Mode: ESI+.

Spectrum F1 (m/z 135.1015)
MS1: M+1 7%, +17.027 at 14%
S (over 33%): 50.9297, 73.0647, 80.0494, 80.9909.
Likely formula C6H14O3 ([M+H]+, ion C6H15O3+). It comes off at 615 s. CE 57.

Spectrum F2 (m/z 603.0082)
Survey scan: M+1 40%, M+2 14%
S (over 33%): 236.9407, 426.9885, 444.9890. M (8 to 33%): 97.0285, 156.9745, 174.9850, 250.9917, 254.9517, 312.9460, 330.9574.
Small ions: 97.0285 C5H5O2+. It comes off at 615 s. CE 57.

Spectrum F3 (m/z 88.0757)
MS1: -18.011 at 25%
S (over 33%): 70.0652 [C4H8N+ loss of H2O], 88.0757 [C4H10NO+ precursor]. W (up to 8%): 59.4944, 64.1889, 68.8030, 75.5494, 76.6426.
Likely formula C4H9NO ([M+H]+, ion C4H10NO+). This scan alone may not settle the call. It comes off at 617 s. CE 57.
Candidates for C4H9NO [M+H]+, with the chance of each: Isobutyramide, CC(C)C(N)=O: 0.14; 2-(1-Aziridinyl)ethanol, OCCN1CC1: 0.04; pyrrolidin-3-ol, OC1CCNC1: 0.03; none of these: 0.79

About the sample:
Sample origin: Homo sapiens; Rickettsia parkeri
Instrument: Thermo Q Exactive HF hybrid Orbitrap
Treatment: Rickettsia parkeri infection
Material: A549 cells
Strain: A549
Time: 4 days
Sample metadata: genotype: Rickettsia parkeri & human
Study: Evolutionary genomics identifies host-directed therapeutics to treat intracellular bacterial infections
